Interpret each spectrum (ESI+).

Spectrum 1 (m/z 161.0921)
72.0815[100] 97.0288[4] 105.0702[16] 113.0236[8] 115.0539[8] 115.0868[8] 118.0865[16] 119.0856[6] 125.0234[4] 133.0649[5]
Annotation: [M+H]+ of C6H12N2O3; best candidate, uncertain: N-carbamoyl-valine, CC(C)C(NC(N)=O)C(=O)O. Class: Carboxylic acids and derivatives. Observed at 7.1 min.
Ranked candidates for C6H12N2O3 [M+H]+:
0.61 N-carbamoyl-valine, CC(C)C(NC(N)=O)C(=O)O
0.39 none of these

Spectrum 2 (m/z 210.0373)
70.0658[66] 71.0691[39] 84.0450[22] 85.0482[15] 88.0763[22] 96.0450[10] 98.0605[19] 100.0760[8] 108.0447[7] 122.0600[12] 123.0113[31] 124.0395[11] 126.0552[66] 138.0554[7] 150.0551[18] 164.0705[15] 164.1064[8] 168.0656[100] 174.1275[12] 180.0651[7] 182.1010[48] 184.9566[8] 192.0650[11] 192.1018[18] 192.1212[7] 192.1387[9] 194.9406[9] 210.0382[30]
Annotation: Ion formula C7H9NNaO5+; adduct and structure open. This ion alone may not settle the call. Observed at 7.1 min.

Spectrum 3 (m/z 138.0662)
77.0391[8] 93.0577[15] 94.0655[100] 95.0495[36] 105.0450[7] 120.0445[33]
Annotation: Ion C6H8N3O+, likely [M+H]+ of C6H7N3O; structure open. Observed at 7.2 min.

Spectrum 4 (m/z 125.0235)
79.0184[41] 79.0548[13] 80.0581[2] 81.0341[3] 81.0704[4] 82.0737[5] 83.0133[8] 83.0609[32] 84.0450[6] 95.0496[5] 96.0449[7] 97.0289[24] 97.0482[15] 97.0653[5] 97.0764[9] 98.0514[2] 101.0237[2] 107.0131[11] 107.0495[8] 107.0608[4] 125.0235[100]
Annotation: Tentative composition C6H5O3+. This ion alone may not settle the call. Observed at 7.2 min.

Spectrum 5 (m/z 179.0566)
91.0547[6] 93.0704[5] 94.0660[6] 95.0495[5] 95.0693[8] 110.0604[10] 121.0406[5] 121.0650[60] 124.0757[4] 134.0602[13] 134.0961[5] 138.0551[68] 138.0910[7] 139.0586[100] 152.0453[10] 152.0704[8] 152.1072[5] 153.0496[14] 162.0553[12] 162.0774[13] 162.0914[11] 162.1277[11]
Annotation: Precursor loses HCN to 152.0453. Low-mass fragments fit 152.0453 C6H6N3O2+, 138.0551 C7H8NO2+, 121.0650 C8H9O+, 110.0604 C6H8NO+. Observed at 7.2 min.

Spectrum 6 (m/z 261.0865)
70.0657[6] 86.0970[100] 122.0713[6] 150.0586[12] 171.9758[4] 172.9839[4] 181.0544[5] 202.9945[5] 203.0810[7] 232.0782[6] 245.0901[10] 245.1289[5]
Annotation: Formula candidates: C13H13N2O4+ (47% of fragment height). Low-mass fragments fit 122.0713 C6H8N3+, 86.0970 C5H12N+, 70.0657 C4H8N+. Commonly read as 86.0970 (leucine or isoleucine immonium), though other structures fit. Observed at 7.3 min.

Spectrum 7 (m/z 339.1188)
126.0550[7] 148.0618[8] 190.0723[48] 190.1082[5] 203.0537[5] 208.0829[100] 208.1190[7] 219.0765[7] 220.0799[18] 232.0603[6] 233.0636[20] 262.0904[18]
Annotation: Formula candidates: C16H23N2O2S2+ (64% of fragment height). Low-mass fragments fit 148.0618 C6H6N5+, 126.0550 C6H8NO2+. Observed at 7.3 min.

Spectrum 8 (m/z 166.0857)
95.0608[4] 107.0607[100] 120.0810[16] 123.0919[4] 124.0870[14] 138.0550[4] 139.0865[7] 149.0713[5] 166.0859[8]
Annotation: Tentative composition C9H12NO2+. A better scan would help confirm this. Some main peaks are unassigned, so the spectrum may be mixed. Observed at 7.3 min.

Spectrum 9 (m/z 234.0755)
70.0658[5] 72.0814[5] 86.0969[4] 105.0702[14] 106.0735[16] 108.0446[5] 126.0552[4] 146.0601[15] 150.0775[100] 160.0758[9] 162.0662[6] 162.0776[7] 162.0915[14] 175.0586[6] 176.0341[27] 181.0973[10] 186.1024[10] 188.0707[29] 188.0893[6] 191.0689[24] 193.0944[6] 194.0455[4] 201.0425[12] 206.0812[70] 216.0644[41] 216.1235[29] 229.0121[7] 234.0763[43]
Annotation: Precursor loses H2O to 216.0644, CO to 206.0812, HNCO to 191.0689, CH2O2 to 188.0707. Low-mass fragments fit 162.0776 C7H8N5+, 162.0662 C8H8N3O+, 105.0702 C8H9+. Observed at 7.3 min.

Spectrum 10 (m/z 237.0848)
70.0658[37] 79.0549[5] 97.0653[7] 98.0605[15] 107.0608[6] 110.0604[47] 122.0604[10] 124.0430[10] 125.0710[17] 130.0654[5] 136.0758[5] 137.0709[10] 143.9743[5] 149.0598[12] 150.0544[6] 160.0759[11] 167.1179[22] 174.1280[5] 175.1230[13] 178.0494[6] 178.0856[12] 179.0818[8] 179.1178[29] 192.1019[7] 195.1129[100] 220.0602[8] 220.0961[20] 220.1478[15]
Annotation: Low-mass fragments fit 137.0709 C7H9N2O+, 136.0758 C8H10NO+, 125.0710 C6H9N2O+, 122.0604 C7H8NO+, 110.0604 C6H8NO+, 107.0608 C6H7N2+, 98.0605 C5H8NO+, 97.0653 C6H9O+. Observed at 7.3 min.

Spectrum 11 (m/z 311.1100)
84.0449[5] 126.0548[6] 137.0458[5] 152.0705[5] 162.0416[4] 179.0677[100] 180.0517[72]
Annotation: Ion C11H15N6O5+, likely [M+H]+ of C11H14N6O5; structure open. Observed at 7.3 min.

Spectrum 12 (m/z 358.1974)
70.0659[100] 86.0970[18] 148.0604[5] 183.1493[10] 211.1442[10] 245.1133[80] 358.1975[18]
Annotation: Tentatively Ile-Pro-Glu, CCC(C)C(N)C(=O)N1CCCC1C(=O)NC(CCC(=O)O)C(=O)O or a related isomer (C16H27N3O6, [M+H]+). Observed at 7.4 min.
Ranked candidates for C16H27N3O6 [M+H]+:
0.13 Ile-Pro-Glu, CCC(C)C(N)C(=O)N1CCCC1C(=O)NC(CCC(=O)O)C(=O)O
0.10 Leu-Pro-Glu, CC(C)CC(N)C(=O)N1CCCC1C(=O)NC(CCC(=O)O)C(=O)O
0.77 none of these

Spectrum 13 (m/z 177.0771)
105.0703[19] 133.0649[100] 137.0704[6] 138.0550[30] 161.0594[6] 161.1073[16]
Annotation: Low-mass fragments fit 138.0550 C7H8NO2+, 105.0703 C8H9+. Observed at 7.4 min.

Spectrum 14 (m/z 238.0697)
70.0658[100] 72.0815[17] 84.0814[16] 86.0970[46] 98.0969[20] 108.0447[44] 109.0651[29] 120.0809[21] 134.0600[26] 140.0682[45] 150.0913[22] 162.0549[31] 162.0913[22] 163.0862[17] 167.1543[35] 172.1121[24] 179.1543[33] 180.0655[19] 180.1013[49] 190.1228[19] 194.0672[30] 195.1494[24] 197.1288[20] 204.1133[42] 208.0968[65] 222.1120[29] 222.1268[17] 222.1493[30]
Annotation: Low-mass fragments fit 162.0913 C10H12NO+, 150.0913 C9H12NO+, 134.0600 C8H8NO+, 120.0809 C8H10N+, 109.0651 C7H9O+, 108.0447 C6H6NO+, 98.0969 C6H12N+, 86.0970 C5H12N+. Commonly read as 120.0809 (phenylalanine immonium), 86.0970 (leucine or isoleucine immonium), though other structures fit. Observed at 7.5 min.

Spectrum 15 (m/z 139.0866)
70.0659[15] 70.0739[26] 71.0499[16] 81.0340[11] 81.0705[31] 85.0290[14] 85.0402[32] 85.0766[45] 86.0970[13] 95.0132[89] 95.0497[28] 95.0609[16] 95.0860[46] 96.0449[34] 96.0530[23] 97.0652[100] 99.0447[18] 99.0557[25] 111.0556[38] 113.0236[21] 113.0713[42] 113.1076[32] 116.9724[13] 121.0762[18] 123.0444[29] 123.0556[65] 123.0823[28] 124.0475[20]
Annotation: Tentative composition C7H11N2O+. Observed at 7.5 min.

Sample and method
Organism or sample type: Streptomyces sp. 11-1-2
Mass spectrometer: Q Exactive
Study design: Streptomyces sp. 11-1-2, a potato scab pathogen, was cultured on two nutrient-rich agar media to profile its specialized metabolites, including the phytotoxins nigericin and geldanamycin. Extracts from strain cultures were compared with medium-only controls.
Genotype: wild type
Strain: 11-1-2
Medium: yeast extract-malt extract-starch agar
Time: 14 days
Material: agar culture ethyl acetate extract
Study: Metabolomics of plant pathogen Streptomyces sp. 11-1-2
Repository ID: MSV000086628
